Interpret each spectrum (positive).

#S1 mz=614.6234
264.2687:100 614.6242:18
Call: A weak lead: Cer 42:1;O2, C42H83NO3, [M+H-2H2O]+. Eluted at 25.2 min.
Fragment ions: 614.6242 = C42H80NO+ precursor; 264.2687 = C18H34N+

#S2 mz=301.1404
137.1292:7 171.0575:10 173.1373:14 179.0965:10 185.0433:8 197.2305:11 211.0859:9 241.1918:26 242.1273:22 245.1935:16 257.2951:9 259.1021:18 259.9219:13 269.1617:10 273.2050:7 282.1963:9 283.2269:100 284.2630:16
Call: Ion formula probably C16H22NaO4+. This scan alone may not settle the call. Some main peaks are unassigned, so the spectrum may be mixed. Eluted at 25.1 min.

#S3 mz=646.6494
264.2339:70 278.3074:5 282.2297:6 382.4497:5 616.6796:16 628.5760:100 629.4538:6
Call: Ion formula probably C43H84NO2+. This scan alone may not settle the call. Some main peaks are unassigned, so the spectrum may be mixed. Eluted at 25.6 min.

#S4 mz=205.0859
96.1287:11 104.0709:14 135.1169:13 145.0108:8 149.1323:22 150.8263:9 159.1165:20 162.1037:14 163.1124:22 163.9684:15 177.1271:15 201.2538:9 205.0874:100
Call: Ion formula probably C12H13O3+. This scan alone may not settle the call. Eluted at 25.4 min.

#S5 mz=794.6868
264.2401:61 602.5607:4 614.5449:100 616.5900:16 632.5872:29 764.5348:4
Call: Composition C48H92NO7+; not identified further. This scan alone may not settle the call. Eluted at 24.4 min.

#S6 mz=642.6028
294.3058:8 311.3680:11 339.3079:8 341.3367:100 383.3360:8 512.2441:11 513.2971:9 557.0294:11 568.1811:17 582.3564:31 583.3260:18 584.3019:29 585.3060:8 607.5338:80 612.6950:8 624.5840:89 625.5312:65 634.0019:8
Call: Ion formula probably C39H80NO5+. Eluted at 24.9 min.

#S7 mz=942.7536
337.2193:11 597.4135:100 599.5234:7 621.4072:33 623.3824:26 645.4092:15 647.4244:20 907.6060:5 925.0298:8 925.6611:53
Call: Ion formula probably C61H100NO6+. Eluted at 25.9 min.

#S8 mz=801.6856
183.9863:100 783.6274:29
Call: Ion formula probably C46H94N2O6P+. This scan alone may not settle the call. Eluted at 24.6 min.

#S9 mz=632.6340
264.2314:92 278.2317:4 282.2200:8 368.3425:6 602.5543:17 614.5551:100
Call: Ion formula probably C42H82NO2+. This scan alone may not settle the call. Some main peaks are unassigned, so the spectrum may be mixed. Eluted at 25.1 min.

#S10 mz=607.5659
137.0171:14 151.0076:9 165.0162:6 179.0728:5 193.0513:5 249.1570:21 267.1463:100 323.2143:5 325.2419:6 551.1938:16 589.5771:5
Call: Composition C39H75O4+; not identified further. This scan alone may not settle the call. Eluted at 24.9 min.

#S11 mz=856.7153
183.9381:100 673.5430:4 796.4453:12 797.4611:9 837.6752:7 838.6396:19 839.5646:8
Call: Ion formula probably C50H99NO7P+. This scan alone may not settle the call. Some main peaks are unassigned, so the spectrum may be mixed. Eluted at 25.1 min.

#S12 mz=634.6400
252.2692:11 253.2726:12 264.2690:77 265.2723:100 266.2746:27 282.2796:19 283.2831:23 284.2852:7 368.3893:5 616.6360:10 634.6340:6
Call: Ion formula probably C42H82NO2+. What was isolated is the M+2 isotope of that ion. Eluted at 25.2 min.

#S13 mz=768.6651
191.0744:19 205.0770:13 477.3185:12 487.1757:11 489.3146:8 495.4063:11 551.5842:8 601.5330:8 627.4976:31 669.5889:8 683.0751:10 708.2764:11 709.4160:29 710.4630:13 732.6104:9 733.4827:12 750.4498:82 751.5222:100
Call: Ion formula probably C53H86NO2+. This scan alone may not settle the call. Eluted at 25.8 min.

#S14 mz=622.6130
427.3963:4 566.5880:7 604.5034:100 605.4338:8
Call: Ion formula probably C40H80NO3+. This scan alone may not settle the call. Some main peaks are unassigned, so the spectrum may be mixed. Eluted at 24.5 min.

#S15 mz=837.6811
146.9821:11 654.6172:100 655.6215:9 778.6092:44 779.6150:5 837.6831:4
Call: Probably SM 42:1;O2, C47H95N2O6P, as [M+Na]+. Eluted at 24.4 min.
Fragment ions: 837.6831 = C47H95N2NaO6P+ precursor; 778.6092 = C44H86NNaO6P+ (loss of C3H9N); 146.9821 = C2H5NaO4P+

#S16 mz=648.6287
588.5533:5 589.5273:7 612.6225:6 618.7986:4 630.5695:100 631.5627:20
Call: Likely inorganic or metal-containing ion. Eluted at 24.5 min.

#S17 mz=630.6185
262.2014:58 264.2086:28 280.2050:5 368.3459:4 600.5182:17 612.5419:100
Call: Ion formula probably C42H80NO2+. This scan alone may not settle the call. Some main peaks are unassigned, so the spectrum may be mixed. Eluted at 24.5 min.

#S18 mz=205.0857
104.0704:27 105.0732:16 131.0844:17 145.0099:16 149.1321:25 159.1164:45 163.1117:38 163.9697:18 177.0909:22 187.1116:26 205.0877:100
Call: Ion formula probably C12H13O3+. This scan alone may not settle the call. Eluted at 25.7 min.

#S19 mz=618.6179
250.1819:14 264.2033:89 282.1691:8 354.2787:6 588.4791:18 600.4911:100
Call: Composition C41H80NO2+; not identified further. This scan alone may not settle the call. Some main peaks are unassigned, so the spectrum may be mixed. Eluted at 24.8 min.

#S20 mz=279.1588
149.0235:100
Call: Ion C16H23O4+, likely [M+H]+ of C16H22O4; structure open. Class: Benzene and substituted derivatives. This scan alone may not settle the call. Eluted at 25.5 min.
Fragment ions: 149.0235 = C8H5O3+
Chance of each structure for C16H22O4 [M+H]+: Dibutyl phthalate, CCCCOC(=O)c1ccccc1C(=O)OCCCC, p=25%; Diisobutyl phthalate, CC(C)COC(=O)c1ccccc1C(=O)OCC(C)C, p=6%; Octyl hydrogen phthalate, CCCCCCCCOC(=O)c1ccccc1C(=O)O, p=4%; not listed, p=65%

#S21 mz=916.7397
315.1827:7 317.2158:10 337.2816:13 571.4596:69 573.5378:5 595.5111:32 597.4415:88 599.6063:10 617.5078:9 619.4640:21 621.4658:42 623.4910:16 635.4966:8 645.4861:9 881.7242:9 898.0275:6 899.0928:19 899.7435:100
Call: Ion formula probably C59H98NO6+. Eluted at 25.7 min.

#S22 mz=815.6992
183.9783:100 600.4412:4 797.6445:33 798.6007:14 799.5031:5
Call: Ion formula probably C47H96N2O6P+. Eluted at 25.7 min.

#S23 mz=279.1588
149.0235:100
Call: Ion C16H23O4+, likely [M+H]+ of C16H22O4; structure open. Eluted at 24.5 min.
Fragment ions: 149.0235 = C8H5O3+
Chance of each structure for C16H22O4 [M+H]+: Diisobutyl phthalate, CC(C)COC(=O)c1ccccc1C(=O)OCC(C)C, p=29%; Dibutyl phthalate, CCCCOC(=O)c1ccccc1C(=O)OCCCC, p=7%; Octyl hydrogen phthalate, CCCCCCCCOC(=O)c1ccccc1C(=O)O, p=7%; not listed, p=57%

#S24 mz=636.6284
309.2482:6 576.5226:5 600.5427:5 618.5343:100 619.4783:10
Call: Ion formula probably C41H82NO3+. Some main peaks are unassigned, so the spectrum may be mixed. Eluted at 24.8 min.

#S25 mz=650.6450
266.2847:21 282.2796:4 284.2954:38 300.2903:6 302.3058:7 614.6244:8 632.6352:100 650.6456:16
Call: A weak lead: Cer 42:1;O2, C42H83NO3, [M+H]+. Eluted at 24.7 min.
Fragment ions: 650.6456 = C42H84NO3+ precursor; 632.6352 = C42H82NO2+ (loss of H2O); 614.6244 = C42H80NO+ (loss of 2 H2O); 302.3058 = C18H40NO2+; 300.2903 = C18H38NO2+; 284.2954 = C18H38NO+; 282.2796 = C18H36NO+; 266.2847 = C18H36N+

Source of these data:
Sample origin: Homo sapiens
Acquired on: LTQ Velos ETD
Method: LC-MS/MS lipidomics positive mode
Material: blood plasma
Clinical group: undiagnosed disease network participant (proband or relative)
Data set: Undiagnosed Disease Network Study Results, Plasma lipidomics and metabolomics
